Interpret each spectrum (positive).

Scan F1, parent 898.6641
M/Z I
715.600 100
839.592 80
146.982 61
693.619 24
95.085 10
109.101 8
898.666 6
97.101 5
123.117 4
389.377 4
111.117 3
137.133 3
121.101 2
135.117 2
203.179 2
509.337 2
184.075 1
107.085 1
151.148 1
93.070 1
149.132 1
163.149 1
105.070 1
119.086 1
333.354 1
Tentatively the lipid PC O-44:6 (C52H94NO7P, [M+Na]+). It comes off at 23.2 min.
Assigned peaks: 95.085: C7H11+; 97.101: C7H13+; 109.101: C8H13+; 123.117: C9H15+; 146.982: C2H5NaO4P+; 693.619: C47H81O3+; 839.592: C49H85NaO7P+; 898.666: C52H94NNaO7P+ (precursor)

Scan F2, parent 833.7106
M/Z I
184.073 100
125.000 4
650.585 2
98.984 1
Tentatively the lipid PC O-39:1 (C47H94NO7P, [M+NH4]+). A better scan would help confirm this. It comes off at 23.8 min.
Assigned peaks: 184.073: C5H15NO4P+

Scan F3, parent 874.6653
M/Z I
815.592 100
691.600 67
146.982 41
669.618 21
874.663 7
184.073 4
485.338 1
Tentatively the lipid PC O-42:4 (C50H94NO7P, [M+Na]+). Another ion of the same compound would help confirm this. It comes off at 24.1 min.
Assigned peaks: 146.982: C2H5NaO4P+; 815.592: C47H85NaO7P+; 874.663: C50H94NNaO7P+ (precursor)

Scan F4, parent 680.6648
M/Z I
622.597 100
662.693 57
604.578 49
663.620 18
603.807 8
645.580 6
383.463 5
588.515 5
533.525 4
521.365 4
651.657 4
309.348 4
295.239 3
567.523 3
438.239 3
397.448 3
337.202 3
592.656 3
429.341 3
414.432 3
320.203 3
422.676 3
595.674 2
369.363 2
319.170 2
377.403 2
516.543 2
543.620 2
Likely inorganic or metal-containing ion. It comes off at 24.5 min.

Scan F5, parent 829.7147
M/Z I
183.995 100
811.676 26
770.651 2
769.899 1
Ion formula probably C48H98N2O6P+. It comes off at 24.9 min.

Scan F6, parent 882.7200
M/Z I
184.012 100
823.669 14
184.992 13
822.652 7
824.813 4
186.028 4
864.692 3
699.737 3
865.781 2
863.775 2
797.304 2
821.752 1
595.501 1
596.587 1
Ion formula probably C52H99NO7P+. What was isolated is the M+2 isotope of that ion. It comes off at 25.0 min.

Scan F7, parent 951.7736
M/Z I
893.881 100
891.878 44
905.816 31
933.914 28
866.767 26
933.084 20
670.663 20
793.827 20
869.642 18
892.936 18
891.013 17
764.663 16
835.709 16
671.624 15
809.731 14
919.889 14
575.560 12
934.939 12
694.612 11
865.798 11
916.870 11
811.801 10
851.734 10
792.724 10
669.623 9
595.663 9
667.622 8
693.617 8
Ion formula probably C59H103N2O7+. Another ion of the same compound would help confirm this. It comes off at 25.9 min.

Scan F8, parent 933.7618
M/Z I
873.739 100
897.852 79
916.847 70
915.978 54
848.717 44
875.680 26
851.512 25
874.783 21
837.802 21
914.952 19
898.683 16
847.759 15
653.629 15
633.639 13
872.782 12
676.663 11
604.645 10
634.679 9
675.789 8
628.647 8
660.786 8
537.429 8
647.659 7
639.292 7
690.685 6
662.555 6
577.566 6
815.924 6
Ion formula probably C59H101N2O6+. Another ion of the same compound would help confirm this. It comes off at 26.0 min.

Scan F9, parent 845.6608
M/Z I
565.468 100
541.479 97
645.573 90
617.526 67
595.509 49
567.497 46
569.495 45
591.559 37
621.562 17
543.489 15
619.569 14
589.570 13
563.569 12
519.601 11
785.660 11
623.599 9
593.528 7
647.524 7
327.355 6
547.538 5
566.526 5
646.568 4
The ion is C53H90NaO6+. A better scan would help confirm this. It comes off at 26.0 min.

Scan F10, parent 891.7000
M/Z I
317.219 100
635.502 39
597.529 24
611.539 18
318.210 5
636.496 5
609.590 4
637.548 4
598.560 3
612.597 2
The ion is C55H96NaO7+. A better scan would help confirm this. It comes off at 26.3 min.

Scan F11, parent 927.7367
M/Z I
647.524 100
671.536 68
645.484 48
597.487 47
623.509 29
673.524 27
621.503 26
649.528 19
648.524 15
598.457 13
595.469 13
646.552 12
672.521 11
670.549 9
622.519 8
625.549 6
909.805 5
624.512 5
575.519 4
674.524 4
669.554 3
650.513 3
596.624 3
C59H100NaO6+; most likely C59H100O6 as [M+Na]+. No structure assigned. Likely class: Glycerolipids. A better scan would help confirm this. It comes off at 27.1 min.
Assigned peaks: 575.519: C41H67O+; 595.469: C37H64NaO4+; 645.484: C41H66NaO4+; 671.536: C44H72NaO3+

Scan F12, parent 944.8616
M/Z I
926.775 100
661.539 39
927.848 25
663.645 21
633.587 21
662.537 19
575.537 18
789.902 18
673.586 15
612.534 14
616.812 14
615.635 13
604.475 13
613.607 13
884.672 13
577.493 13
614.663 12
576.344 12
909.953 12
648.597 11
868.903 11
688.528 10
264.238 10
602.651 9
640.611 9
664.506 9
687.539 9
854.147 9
Ion formula probably C60H114NO6+. It comes off at 27.8 min.

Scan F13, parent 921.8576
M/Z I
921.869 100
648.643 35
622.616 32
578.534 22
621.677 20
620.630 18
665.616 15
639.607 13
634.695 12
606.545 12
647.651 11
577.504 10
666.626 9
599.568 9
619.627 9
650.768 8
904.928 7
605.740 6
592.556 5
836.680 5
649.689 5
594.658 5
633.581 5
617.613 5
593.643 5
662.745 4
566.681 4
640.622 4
Ion formula probably C57H113N2O6+. Another ion of the same compound would help confirm this. It comes off at 29.4 min.

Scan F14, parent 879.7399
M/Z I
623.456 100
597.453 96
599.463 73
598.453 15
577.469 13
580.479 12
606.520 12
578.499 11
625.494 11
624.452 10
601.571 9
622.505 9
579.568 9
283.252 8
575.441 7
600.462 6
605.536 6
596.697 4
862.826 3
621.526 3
The ion is C55H100NaO6+. A better scan would help confirm this. It comes off at 29.5 min.

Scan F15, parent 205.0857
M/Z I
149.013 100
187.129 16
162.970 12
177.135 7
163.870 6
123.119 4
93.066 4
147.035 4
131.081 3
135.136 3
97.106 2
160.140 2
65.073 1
The ion is C12H13O3+. A better scan would help confirm this. Much of the strong signal is not assigned to this ion. It comes off at 29.9 min.

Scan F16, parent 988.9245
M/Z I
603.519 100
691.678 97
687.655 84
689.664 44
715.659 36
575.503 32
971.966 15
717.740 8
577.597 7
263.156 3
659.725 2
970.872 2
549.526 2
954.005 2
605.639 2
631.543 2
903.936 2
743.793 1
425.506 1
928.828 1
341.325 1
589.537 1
The ion is C63H122NO6+. It comes off at 31.0 min.

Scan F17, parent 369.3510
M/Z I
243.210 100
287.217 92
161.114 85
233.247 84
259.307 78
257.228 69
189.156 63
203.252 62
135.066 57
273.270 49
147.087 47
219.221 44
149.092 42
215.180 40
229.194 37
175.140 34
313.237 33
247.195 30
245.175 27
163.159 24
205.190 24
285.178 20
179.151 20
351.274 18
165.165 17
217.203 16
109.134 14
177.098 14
Ion formula probably C27H45+. Much of the strong signal is not assigned to this ion. It comes off at 33.1 min.

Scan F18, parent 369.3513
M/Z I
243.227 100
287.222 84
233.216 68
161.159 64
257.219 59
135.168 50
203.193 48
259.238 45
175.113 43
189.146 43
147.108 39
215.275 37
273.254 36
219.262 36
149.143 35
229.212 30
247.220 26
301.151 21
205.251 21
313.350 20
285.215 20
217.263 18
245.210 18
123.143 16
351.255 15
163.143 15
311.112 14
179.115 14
The ion is C27H45+. A better scan would help confirm this. Much of the strong signal is not assigned to this ion. It comes off at 33.8 min.

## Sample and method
Organism: Homo sapiens
Acquired on: LTQ Velos ETD
Sample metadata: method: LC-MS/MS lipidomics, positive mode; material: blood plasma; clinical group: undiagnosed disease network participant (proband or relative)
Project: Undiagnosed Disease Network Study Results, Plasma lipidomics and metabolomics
